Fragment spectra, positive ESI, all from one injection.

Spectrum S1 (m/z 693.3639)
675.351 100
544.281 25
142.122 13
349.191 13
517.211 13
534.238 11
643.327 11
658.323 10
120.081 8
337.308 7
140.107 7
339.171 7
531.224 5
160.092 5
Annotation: Tentative composition C41H49N4O6+. It comes off at 4.4 min.

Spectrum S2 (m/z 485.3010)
264.195 100 C16H26NO2+
467.290 67 C28H39N2O4+
485.300 43 precursor
449.278 19
413.242 14
435.264 12 C27H35N2O3+
126.128 11 C8H16N+
192.139 10 C12H18NO+
254.117 9 C16H16NO2+
395.235 9
363.208 8
139.076 8 C8H11O2+
292.133 7
252.101 7 C16H14NO2+
Annotation: C28H41N2O5+; most likely C28H40N2O5 as [M+H]+. No structure assigned. Confidence 0.77. It comes off at 6.0 min.

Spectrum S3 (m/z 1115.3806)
317.065 100 C16H13O7+
121.101 31 C9H13+
329.066 21 C17H13O7+
149.096 21 C10H13O+
627.211 14 C23H40NaO18+
311.149 12 C16H23O6+
293.138 9 C16H21O5+
93.071 9 C7H9+
167.107 8 C10H15O2+
465.155 8 C26H25O8+
317.099 7 C15H18NaO6+
337.297 6
745.730 5
739.348 5
Annotation: C48H68NaO28+; most likely C24H34O14 as [2M+Na]+. No structure assigned. This ion alone may not settle the call. Confidence 0.72. It comes off at 4.5 min.

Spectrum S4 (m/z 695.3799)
337.190 100 C21H25N2O2+
341.186 13 C20H25N2O3+
305.165 13 C20H21N2O+
337.394 4
401.961 4
Annotation: Tentative composition C41H51N4O6+. Confidence 0.77. It comes off at 7.2 min.

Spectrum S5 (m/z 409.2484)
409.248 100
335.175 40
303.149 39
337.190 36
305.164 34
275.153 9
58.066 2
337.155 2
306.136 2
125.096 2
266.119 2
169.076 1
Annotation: The ion is C25H33N2O3+. It comes off at 5.8 min.

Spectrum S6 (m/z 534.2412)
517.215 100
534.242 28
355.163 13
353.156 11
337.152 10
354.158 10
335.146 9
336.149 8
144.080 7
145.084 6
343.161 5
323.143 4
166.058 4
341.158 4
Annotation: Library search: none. Tentative formulas, best first: C24H37N3NaO9+ (93% of fragment height); C27H34F2N3O6+ (93% of fragment height). Top candidate: [M+Na]+ of C24H37N3O9. Under C24H37N3NaO9+: fragments: 517.215 C24H34N2NaO9+, 355.163 C18H24N2NaO4+, 341.158 C15H26NaO7+, 337.152 C18H22N2NaO3+, 335.146 C13H23N2O8+, 323.143 C10H24N2NaO8+, 166.058 C5H9N3NaO2+, 144.080 C10H10N+. Neutral losses: NH3 to 517.215. It comes off at 4.6 min.

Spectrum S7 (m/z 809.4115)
809.411 100 precursor
136.112 36 C9H14N+
135.104 34 C9H13N+•
282.133 31 C14H20NO5+
167.094 21 C9H13NO2+•
336.182 20 C18H26NO5+
481.222 20 C28H33O7+
540.286 19 C33H38N3O4+
249.139 18 C17H17N2+
792.399 15
222.112 14 C12H16NO3+
381.216 13 C20H31NO6+•
557.288 12 C33H39N3O5+•
251.154 12 C17H19N2+
Annotation: [M+H]+ of C46H56N4O9; a weak lead is CCC1(O)CN2CCC34C(=Nc5ccccc53)C(C(=O)OC)(c3cc5c(cc3OC)N(C)C3C(O)(C(=O)OC)C(OC(C)=O)C6(CC)C=CCN7CCC53C76)CC(C2)C14 or something close to it. This scan alone may not settle the call. Confidence 0.51. It comes off at 5.3 min.
Chance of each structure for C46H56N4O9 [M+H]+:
  CCC1(O)CN2CCC34C(=Nc5ccccc53)C(C(=O)OC)(c3cc5c(cc3OC)N(C)C3C(O)(C(=O)OC)C(OC(C)=O)C6(CC)C=CCN7CCC53C76)CC(C2)C14 0.24
  Leurosine, CCC12CN3CCc4c([nH]c5ccccc45)C(C(=O)OC)(c4cc5c(cc4OC)N(C)C4C(O)(C(=O)OC)C(OC(C)=O)C6(CC)C=CCN7CCC54C76)CC(C3)C1O2 0.10
  CCC12C=CCN3CCC4(c5cc(C6(C(=O)OC)CC7CN8CCC9(C6=Nc6ccccc69)C(CC)(C8)C7O)c(OC)cc5N(C)C4C(O)(C(=O)OC)C1OC(C)=O)C32 0.08
  CCC1(O)CC2CC(C(=O)OC)(c3cc4c(cc3OC)N(C)C3C(O)(C(=O)OC)C(OC(C)=O)C5(CC)C=CCN6CCC43C65)C3=Nc4ccccc4C34CCN(C1)C24 0.08
  CCC1(O)CC2CC(C(=O)OC)(c3cc4c(cc3OC)N(C)C3C(O)(C(=O)OC)C(OC(C)=O)C5(CC)C=CCN6CCC43C65)n3c4c(c5ccccc53)CCN(C1)C42 0.07
  something else 0.43

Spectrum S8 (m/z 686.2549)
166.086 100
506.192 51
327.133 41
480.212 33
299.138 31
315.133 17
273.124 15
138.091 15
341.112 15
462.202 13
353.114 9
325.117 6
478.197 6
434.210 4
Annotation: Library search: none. Formula: undetermined. Neutral losses: C6H12O6 to 506.192. Small ions: 138.091 C8H12NO+. It comes off at 4.7 min.

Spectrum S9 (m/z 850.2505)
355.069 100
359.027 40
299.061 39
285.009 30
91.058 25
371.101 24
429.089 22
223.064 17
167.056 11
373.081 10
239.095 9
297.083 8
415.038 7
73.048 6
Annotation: Likely siloxane background ion. Confidence 0.95. It comes off at 7.9 min.

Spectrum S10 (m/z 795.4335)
795.431 100 precursor
735.410 20
526.307 19 C33H40N3O3+
339.207 16 C21H27N2O2+
267.185 9 C18H23N2+
124.112 8 C8H14N+
469.234 7 C26H33N2O6+
138.128 6 C9H16N+
135.104 5 C9H13N+•
279.184 4 C16H25NO3+•
144.081 4 C10H10N+
311.244 3 C16H31N4O2+
700.552 3
627.883 3
Annotation: C46H59N4O8+; most likely C46H58N4O8 as [M+H]+. No structure assigned. Confidence 0.93. It comes off at 5.0 min.
Chance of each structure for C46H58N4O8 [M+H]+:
  Isoleurosine, CCC1CC2CN(CCc3c([nH]c4ccccc34)C(C(=O)OC)(c3cc4c(cc3OC)N(C)C3C(O)(C(=O)OC)C(OC(C)=O)C5(CC)C=CCN6CCC43C65)C2)C1 0.46
  CCC12C=CCN3CCC4(c5cc(C6(C(=O)OC)CC7CN(CCc8c6[nH]c6ccccc86)CC(C)(C)C7)c(OC)cc5N(C)C4C(O)(C(=O)OC)C1OC(C)=O)C32 0.05
  CCC1=CCN2CCC34c5cc(C6(C(=O)OC)CC7CC(CC)CN(CCc8c6[nH]c6ccccc86)C7)c(OC)cc5N(C)C3C(O)(C(=O)OC)C(OC(C)=O)C1C24 0.05
  CCC12C=CCN3CCC4(c5cc(C6(C(=O)OC)CC7CCCCCN(CCc8c6[nH]c6ccccc86)C7)c(OC)cc5N(C)C4C(O)(C(=O)OC)C1OC(C)=O)C32 0.05
  CCC12C=CCN3CCC4(c5cc(C6(C(=O)OC)CC7CC(C(C)C)CN(Cc8c6[nH]c6ccccc86)C7)c(OC)cc5N(C)C4C(O)(C(=O)OC)C1OC(C)=O)C32 0.04
  something else 0.35

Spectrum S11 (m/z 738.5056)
597.487 100
164.008 15 C2H8NNaO4P+
81.070 13 C6H9+
95.086 10 C7H11+
67.055 9 C5H7+
121.101 7 C9H13+
120.967 7
575.504 7 C37H67O4+
109.101 6 C8H13+
119.086 6 C9H11+
79.055 6 C6H7+
135.117 6 C10H15+
107.086 5 C8H11+
123.117 5 C9H15+
Annotation: Probably PE 34:2, C39H74NO8P, as [M+Na]+. This ion alone may not settle the call. Confidence 0.86. It comes off at 8.2 min.

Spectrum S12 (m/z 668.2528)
668.252 100 precursor
383.131 64 C16H24NaO9+
382.128 44
506.200 38 C23H33NNaO10+
144.081 19 C10H10N+
545.184 11 C22H34NaO14+
365.120 9 C16H22NaO8+
505.196 8
145.084 8
323.110 7 C14H20NaO7+
322.107 7 C19H16NO4+
488.190 7 C23H31NNaO9+
650.241 6 C29H41NNaO14+
305.099 6 C14H18NaO6+
Annotation: Tentative composition C29H43NNaO15+. This ion alone may not settle the call. Confidence 0.53. It comes off at 4.7 min.

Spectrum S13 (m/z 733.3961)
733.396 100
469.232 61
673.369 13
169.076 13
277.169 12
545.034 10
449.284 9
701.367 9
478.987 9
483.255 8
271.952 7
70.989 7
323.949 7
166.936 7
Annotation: The ion is C44H53N4O6+. This scan alone may not settle the call. It comes off at 5.3 min.

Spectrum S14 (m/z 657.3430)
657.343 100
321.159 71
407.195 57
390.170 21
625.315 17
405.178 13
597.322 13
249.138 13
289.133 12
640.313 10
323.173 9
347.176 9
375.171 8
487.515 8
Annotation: C41H45N4O4+; most likely C41H44N4O4 as [M+H]+. No structure assigned. It comes off at 7.0 min.

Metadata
Species: Catharanthus
Mass spectrometer: Orbitrap Fusion
Material: flower
Setting: botanical garden, adult live plants
Data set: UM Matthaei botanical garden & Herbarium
